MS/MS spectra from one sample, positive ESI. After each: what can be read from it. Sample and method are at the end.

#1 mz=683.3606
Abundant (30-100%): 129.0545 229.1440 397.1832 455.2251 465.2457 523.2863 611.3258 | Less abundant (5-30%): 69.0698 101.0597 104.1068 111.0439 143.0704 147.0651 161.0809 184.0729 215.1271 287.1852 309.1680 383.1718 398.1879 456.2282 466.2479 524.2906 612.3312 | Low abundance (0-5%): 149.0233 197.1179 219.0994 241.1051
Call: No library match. Formula: undetermined. Small ions: 161.0809 C7H13O4+, 147.0651 C6H11O4+, 143.0704 C7H11O3+, 129.0545 C6H9O3+, 111.0439 C6H7O2+, 104.1068 C5H14NO+, 101.0597 C5H9O2+, 69.0698 C5H9+. RT 1125 s.

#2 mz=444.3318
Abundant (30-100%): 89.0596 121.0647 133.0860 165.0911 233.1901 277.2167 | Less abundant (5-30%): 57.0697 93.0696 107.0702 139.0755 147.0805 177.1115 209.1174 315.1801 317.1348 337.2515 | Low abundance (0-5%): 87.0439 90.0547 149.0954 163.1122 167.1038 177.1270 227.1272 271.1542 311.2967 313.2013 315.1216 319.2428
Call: [M+NH4]+ of C24H42O6, probably CC(C)(C)CC(C)(C)c1ccc(OCCOCCOCCOCCOCCO)cc1. (p = 0.75). RT 1129 s.
Ranked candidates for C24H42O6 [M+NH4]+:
- CC(C)(C)CC(C)(C)c1ccc(OCCOCCOCCOCCOCCO)cc1: 0.75
- other: 0.25
Peak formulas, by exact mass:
- 315.1801: C16H27O6+ (*c1ccc(OCCOCCOCCOCCOCCO)cc1)
- 271.1542: C14H23O5+
- 233.1901: C16H25O+ (*CCOc1ccc(C(C)(C)CC(C)(C)C)cc1)
- 209.1174: C12H17O3+
- 165.0911: C10H13O2+
- 149.0954: C10H13O+
- 147.0805: C10H11O+
- 139.0755: C8H11O2+
- 121.0647: C8H9O+
- 107.0702: C4H11O3+ (*OCCOCCO)
- 93.0696: C7H9+
- 57.0697: C4H9+ (*C(C)(C)C)

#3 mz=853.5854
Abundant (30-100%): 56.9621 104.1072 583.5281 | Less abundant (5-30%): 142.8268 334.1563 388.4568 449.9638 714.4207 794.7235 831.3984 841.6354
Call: Best ion formula, uncertain: C42H86NaO15+. Another ion of the same compound would help confirm this. RT 1134 s.

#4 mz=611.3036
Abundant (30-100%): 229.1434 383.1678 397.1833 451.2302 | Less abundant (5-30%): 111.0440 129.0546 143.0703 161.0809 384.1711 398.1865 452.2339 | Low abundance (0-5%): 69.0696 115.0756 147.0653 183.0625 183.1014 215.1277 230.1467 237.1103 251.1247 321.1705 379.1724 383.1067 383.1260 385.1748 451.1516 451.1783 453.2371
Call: Ion C29H48NaO12+, likely [M+Na]+ of C29H48O12; structure open. (p = 0.87). RT 1137 s.
Peak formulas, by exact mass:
- 451.2302: C22H36NaO8+
- 451.1783: C17H32NaO12+
- 397.1833: C18H30NaO8+
- 383.1678: C17H28NaO8+
- 237.1103: C11H18NaO4+
- 229.1434: C12H21O4+
- 215.1277: C11H19O4+
- 161.0809: C7H13O4+
- 143.0703: C7H11O3+
- 129.0546: C6H9O3+
- 111.0440: C6H7O2+

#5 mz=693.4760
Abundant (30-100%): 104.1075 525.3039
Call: Ion formula C34H70NaO12+; adduct and structure open. Another ion of the same compound would help confirm this. RT 1142 s.

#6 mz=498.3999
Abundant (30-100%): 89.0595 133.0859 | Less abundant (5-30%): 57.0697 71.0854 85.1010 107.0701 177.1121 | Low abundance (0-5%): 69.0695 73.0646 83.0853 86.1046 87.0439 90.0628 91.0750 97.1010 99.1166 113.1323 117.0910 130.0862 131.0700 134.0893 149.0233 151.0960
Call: Tentatively CCCCCCCCCCCOCCOCCOCCOCCOCCOCCOCCO or a related isomer (C25H52O8, [M+NH4]+). Likely class: Organooxygen compounds. (p = 0.68). RT 1150 s.
Ranked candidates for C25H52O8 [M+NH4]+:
- CCCCCCCCCCCOCCOCCOCCOCCOCCOCCOCCO: 0.68
- other: 0.32
Peak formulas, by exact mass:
- 177.1121: C8H17O4+
- 133.0859: C6H13O3+
- 107.0701: C4H11O3+
- 89.0595: C4H9O2+
- 87.0439: C4H7O2+
- 85.1010: C6H13+
- 73.0646: C4H9O+
- 71.0854: C5H11+
- 57.0697: C4H9+

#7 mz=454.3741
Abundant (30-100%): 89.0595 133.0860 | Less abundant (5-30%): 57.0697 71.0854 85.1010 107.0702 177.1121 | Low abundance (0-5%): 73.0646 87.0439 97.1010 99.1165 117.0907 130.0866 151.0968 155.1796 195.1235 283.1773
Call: Tentatively CCCCCCCCCCCOCCOCCOCCOCCOCCOCCO or a related isomer (C23H48O7, [M+NH4]+). (p = 0.66). RT 1151 s.
Ranked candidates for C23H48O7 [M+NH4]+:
- CCCCCCCCCCCOCCOCCOCCOCCOCCOCCO: 0.66
- other: 0.34
Peak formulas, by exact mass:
- 177.1121: C8H17O4+
- 133.0860: C6H13O3+
- 107.0702: C4H11O3+
- 89.0595: C4H9O2+
- 85.1010: C6H13+
- 71.0854: C5H11+
- 57.0697: C4H9+

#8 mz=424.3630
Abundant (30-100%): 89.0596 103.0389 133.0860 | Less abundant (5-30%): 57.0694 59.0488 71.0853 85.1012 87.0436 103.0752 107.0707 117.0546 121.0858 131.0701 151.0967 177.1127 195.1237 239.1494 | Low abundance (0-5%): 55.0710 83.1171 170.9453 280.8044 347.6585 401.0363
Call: Tentatively Laureth-5, CCCCCCCCCCCCOCCOCCOCCOCCOCCO or a related isomer (C22H46O6, [M+NH4]+). (p = 0.61). RT 1152 s.
Ranked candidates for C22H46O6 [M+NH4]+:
- Laureth-5, CCCCCCCCCCCCOCCOCCOCCOCCOCCO: 0.61
- CCCCCCCCCCC(C)OCCOCCOCCOCCOCCO: 0.09
- CCCCCCCCC(C)CCOCCOCCOCCOCCOCCO: 0.04
- other: 0.26
Peak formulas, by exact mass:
- 239.1494: C10H23O6+
- 151.0967: C6H15O4+
- 131.0701: C6H11O3+
- 121.0858: C5H13O3+
- 117.0546: C5H9O3+
- 107.0707: C4H11O3+
- 103.0752: C5H11O2+
- 103.0389: C4H7O3+
- 87.0436: C4H7O2+
- 85.1012: C6H13+
- 71.0853: C5H11+
- 59.0488: C3H7O+
- 57.0694: C4H9+

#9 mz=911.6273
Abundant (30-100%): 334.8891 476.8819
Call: Best ion formula, uncertain: C45H92NaO16+. Another ion of the same compound would help confirm this. RT 1153 s.

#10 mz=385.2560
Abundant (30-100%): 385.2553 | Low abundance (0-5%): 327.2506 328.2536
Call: Tentatively 2-[2-[2-(2-undecoxyethoxy)ethoxy]ethoxy]acetic acid, CCCCCCCCCCCOCCOCCOCCOCC(=O)O or a related isomer (C19H38O6, [M+Na]+). (p = 0.53). RT 1155 s.
Ranked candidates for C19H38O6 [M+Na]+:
- 2-[2-[2-(2-undecoxyethoxy)ethoxy]ethoxy]acetic acid, CCCCCCCCCCCOCCOCCOCCOCC(=O)O: 0.53
- other: 0.47
Peak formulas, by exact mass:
- 385.2553: precursor
- 327.2506: C17H36NaO4+

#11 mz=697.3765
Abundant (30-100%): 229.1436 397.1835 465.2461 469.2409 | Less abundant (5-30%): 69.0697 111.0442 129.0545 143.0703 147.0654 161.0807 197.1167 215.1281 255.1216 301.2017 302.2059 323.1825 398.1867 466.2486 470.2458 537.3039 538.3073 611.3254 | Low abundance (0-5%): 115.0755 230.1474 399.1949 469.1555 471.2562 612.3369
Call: Best ion formula, uncertain: C34H58NaO13+. (p = 0.59). RT 1158 s.
Peak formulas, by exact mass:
- 469.2409: C22H38NaO9+
- 465.2461: C23H38NaO8+
- 397.1835: C18H30NaO8+
- 323.1825: C16H28NaO5+
- 301.2017: C16H29O5+
- 255.1216: C13H19O5+
- 229.1436: C12H21O4+
- 215.1281: C11H19O4+
- 197.1167: C11H17O3+
- 161.0807: C7H13O4+
- 147.0654: C6H11O4+
- 143.0703: C7H11O3+
- 129.0545: C6H9O3+
- 111.0442: C6H7O2+
- 69.0697: C5H9+

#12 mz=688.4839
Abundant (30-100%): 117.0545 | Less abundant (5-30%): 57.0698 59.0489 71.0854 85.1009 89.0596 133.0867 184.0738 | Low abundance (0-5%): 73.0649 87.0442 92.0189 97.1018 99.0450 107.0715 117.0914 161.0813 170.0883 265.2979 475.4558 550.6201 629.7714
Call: Best ion formula, uncertain: C33H70NO13+. Likely class: Carboxylic acids and derivatives. (p = 0.81). RT 1160 s.
Ranked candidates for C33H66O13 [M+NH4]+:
- CCCCCCCCCCOCCOCCOCCOCCOCCOCCOCCOCCOCCOCCOCCC(=O)O: 0.07
- CCCCCCCCCCOCCOCCOCCOCCOCCOCCOCCOCCOCCOCCOCC(=O)OC: 0.07
- other: 0.86
Peak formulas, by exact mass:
- 133.0867: C6H13O3+
- 117.0914: C6H13O2+
- 117.0545: C5H9O3+
- 89.0596: C4H9O2+
- 85.1009: C6H13+
- 71.0854: C5H11+
- 59.0489: C3H7O+
- 57.0698: C4H9+

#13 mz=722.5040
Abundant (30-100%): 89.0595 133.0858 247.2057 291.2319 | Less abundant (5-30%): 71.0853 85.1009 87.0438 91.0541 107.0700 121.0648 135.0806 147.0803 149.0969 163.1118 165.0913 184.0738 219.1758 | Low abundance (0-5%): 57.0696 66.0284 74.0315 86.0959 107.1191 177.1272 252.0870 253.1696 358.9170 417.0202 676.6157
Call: Tentatively CCCCCCCCCc1ccc(OCCOCCOCCOCCOCCOCCOCCOCCOCCOCCOCCO)cc1 or a related isomer (C37H68O12, [M+NH4]+). (p = 0.52). RT 1162 s.
Ranked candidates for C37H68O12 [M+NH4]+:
- CCCCCCCCCc1ccc(OCCOCCOCCOCCOCCOCCOCCOCCOCCOCCOCCO)cc1: 0.37
- CCCCCCC(C)(C)c1ccc(OCCOCCOCCOCCOCCOCCOCCOCCOCCOCCOCCO)cc1: 0.11
- CCC(C)CCC(CC)c1ccc(OCCOCCOCCOCCOCCOCCOCCOCCOCCOCCOCCO)cc1: 0.06
- other: 0.46
Peak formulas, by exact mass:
- 291.2319: C19H31O2+
- 247.2057: C17H27O+
- 184.0738: C9H12O4+•
- 177.1272: C12H17O+
- 165.0913: C10H13O2+
- 163.1118: C11H15O+
- 149.0969: C10H13O+
- 147.0803: C10H11O+
- 135.0806: C9H11O+
- 133.0858: C6H13O3+
- 121.0648: C8H9O+
- 107.0700: C4H11O3+
- 91.0541: C7H7+
- 89.0595: C4H9O2+
- 87.0438: C4H7O2+
- 85.1009: C6H13+
- 71.0853: C5H11+

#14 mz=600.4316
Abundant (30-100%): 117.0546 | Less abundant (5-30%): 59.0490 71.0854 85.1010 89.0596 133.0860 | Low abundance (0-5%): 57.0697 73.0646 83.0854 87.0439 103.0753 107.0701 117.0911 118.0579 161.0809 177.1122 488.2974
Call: Tentatively CCCCCCCCCCOCCOCCOCCOCCOCCOCCOCCOCCOCC(=O)OC or a related isomer (C29H58O11, [M+NH4]+). (p = 0.63). RT 1166 s.
Ranked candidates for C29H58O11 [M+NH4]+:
- CCCCCCCCCCOCCOCCOCCOCCOCCOCCOCCOCCOCC(=O)OC: 0.63
- other: 0.37
Peak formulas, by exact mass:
- 161.0809: C7H13O4+
- 133.0860: C6H13O3+
- 117.0546: C5H9O3+
- 89.0596: C4H9O2+
- 85.1010: C6H13+
- 71.0854: C5H11+
- 59.0490: C3H7O+

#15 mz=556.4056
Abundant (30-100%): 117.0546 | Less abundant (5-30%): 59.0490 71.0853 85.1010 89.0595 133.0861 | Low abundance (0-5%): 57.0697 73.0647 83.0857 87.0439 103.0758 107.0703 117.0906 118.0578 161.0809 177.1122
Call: Tentatively CCCCCCCCCCOCCOCCOCCOCCOCCOCCOCCOCC(=O)OC or a related isomer (C27H54O10, [M+NH4]+). (p = 0.59). RT 1167 s.
Ranked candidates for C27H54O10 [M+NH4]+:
- CCCCCCCCCCOCCOCCOCCOCCOCCOCCOCCOCC(=O)OC: 0.59
- other: 0.41
Peak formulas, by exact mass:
- 161.0809: C7H13O4+
- 133.0861: C6H13O3+
- 117.0546: C5H9O3+
- 89.0595: C4H9O2+
- 85.1010: C6H13+
- 71.0853: C5H11+
- 59.0490: C3H7O+

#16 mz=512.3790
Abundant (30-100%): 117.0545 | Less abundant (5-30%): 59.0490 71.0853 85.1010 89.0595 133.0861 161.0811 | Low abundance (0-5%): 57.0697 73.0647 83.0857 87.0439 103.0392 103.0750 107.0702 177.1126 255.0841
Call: Likely CCCCCCCCCCOCCOCCOCCOCCOCCOCCOCC(=O)OC or a close isomer (C25H50O9, [M+NH4]+). Likely class: Carboxylic acids and derivatives. (p = 0.73). RT 1173 s.
Ranked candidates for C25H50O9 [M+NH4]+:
- CCCCCCCCCCOCCOCCOCCOCCOCCOCCOCC(=O)OC: 0.73
- other: 0.27
Peak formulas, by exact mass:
- 161.0811: C7H13O4+
- 133.0861: C6H13O3+
- 117.0545: C5H9O3+
- 89.0595: C4H9O2+
- 85.1010: C6H13+
- 71.0853: C5H11+
- 59.0490: C3H7O+

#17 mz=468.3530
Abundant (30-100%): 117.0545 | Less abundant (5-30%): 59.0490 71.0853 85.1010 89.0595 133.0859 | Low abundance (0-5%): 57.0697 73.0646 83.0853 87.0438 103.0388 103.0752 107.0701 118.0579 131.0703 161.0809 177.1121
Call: Likely CCCCCCCCCCOCCOCCOCCOCCOCCOCC(=O)OC or a close isomer (C23H46O8, [M+NH4]+). (p = 0.74). RT 1176 s.
Ranked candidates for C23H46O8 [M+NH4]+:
- CCCCCCCCCCOCCOCCOCCOCCOCCOCC(=O)OC: 0.74
- other: 0.26
Peak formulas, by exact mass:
- 133.0859: C6H13O3+
- 117.0545: C5H9O3+
- 89.0595: C4H9O2+
- 85.1010: C6H13+
- 71.0853: C5H11+
- 59.0490: C3H7O+

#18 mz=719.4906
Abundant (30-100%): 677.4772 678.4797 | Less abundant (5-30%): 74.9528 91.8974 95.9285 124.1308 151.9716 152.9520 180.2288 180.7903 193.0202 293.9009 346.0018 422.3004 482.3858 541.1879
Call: Best ion formula, uncertain: C36H72NaO12+. Another ion of the same compound would help confirm this. RT 1176 s.

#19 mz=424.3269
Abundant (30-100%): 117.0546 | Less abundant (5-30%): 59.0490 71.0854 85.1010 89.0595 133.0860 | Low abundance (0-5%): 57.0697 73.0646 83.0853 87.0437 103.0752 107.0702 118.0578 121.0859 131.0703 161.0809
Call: Likely CCCCCCCCCCOCCOCCOCCOCCOCC(=O)OC or a close isomer (C21H42O7, [M+NH4]+). (p = 0.70). RT 1179 s.
Ranked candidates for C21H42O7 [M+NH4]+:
- CCCCCCCCCCOCCOCCOCCOCCOCC(=O)OC: 0.70
- other: 0.30
Peak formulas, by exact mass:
- 133.0860: C6H13O3+
- 117.0546: C5H9O3+
- 103.0752: C5H11O2+
- 89.0595: C4H9O2+
- 85.1010: C6H13+
- 71.0854: C5H11+
- 59.0490: C3H7O+

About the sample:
Source given for the study: environmental samples
MS platform: Q Exactive
Preparation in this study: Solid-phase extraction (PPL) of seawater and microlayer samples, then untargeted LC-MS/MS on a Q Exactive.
Extract: solid-phase extraction (PPL)
Material: total organic matter
Setting: seaspray mesocosm
Project: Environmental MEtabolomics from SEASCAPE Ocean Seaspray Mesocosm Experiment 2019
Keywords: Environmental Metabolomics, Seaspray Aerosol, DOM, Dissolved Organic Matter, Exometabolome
